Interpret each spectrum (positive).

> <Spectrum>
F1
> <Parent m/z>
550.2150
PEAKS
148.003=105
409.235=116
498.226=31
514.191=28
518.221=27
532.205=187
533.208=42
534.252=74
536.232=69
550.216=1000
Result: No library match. Formula: undetermined. Losses from the precursor: H2O to 532.205. tR 4.2 min.

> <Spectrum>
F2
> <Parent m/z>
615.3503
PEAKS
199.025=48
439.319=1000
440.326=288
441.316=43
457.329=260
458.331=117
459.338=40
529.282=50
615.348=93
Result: Ion C33H52NaO9+, likely [M+Na]+ of C33H52O9; structure open. tR 6.1 min.
Peaks: 199.025 = C8H7O6+; 439.319 = C27H44NaO3+; 440.326 = C27H45NaO3+•; 457.329 = C27H46NaO4+; 615.348 = C33H52NaO9+ precursor
Ranked candidates for C33H52O9 [M+Na]+: C=C1CCC(O)CC1=CC=C1CCCC2(C)C1CCC2C(C)CCC(OC1OC(C(=O)O)C(O)C(O)C1O)C(C)(C)O (0.18); something else (0.82)

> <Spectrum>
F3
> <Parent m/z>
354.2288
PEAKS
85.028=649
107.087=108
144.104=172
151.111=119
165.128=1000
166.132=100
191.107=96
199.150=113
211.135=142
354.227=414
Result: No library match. Candidate ion formulas, none certain: C19H32NO5+, score 0.53. Assuming C19H32NO5+: assigned ions: 211.135 C12H19O3+, 191.107 C12H15O2+, 165.128 C11H17O+, 107.087 C8H11+, 85.028 C4H5O2+. tR 4.9 min.

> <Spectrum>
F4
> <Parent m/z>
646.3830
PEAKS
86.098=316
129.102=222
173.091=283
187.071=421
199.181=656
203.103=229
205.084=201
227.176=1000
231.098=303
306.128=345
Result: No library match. Formula: undetermined. tR 3.4 min.

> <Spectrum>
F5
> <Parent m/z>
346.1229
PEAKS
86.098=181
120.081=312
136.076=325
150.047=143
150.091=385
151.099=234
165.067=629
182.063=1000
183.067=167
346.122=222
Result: Ion C17H20N3O3S+, likely [M+H]+ of C17H19N3O3S; structure open. Class: Benzimidazoles. tR 3.3 min.
Peaks: 120.081 = C8H10N+; 136.076 = C8H10NO+; 150.091 = C9H12NO+; 165.067 = C8H9N2O2+; 346.122 = C17H20N3O3S+ precursor
Ranked candidates for C17H19N3O3S [M+H]+: COc1cc2[nH]c(SCc3ncc(C)c(OC)c3C)nc2cc1O (in silico) (0.08); COc1ccc2c(c1)N=C(SCc1ncc(C)c(OC)c1C)[NH+]2[O-] (0.06); COc1ccc2nc(SCc3ncc(C)c(OC)c3C)[nH]c2c1O (in silico) (0.03); something else (0.83)

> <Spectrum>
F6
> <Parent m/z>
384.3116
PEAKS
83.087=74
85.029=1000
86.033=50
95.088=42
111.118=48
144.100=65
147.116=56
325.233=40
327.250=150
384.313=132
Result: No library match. Candidate ion formulas, none certain: C22H42NO4+, score 0.64. Top candidate: [M+H]+ of C22H41NO4. Assuming C22H42NO4+: assigned ions: 147.116 C11H15+, 111.118 C8H15+, 85.029 C4H5O2+. tR 6.2 min.

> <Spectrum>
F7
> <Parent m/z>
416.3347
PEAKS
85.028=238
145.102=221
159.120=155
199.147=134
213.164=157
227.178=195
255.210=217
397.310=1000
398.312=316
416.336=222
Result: Ion formula probably C23H46NO5+. Much of the strong signal is not assigned to this ion. tR 6.2 min.

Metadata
Organism: Acinonyx jubatus
Instrument: maXis
Run details: material: feces; health: healthy; treatment: Special Beef diet
Project: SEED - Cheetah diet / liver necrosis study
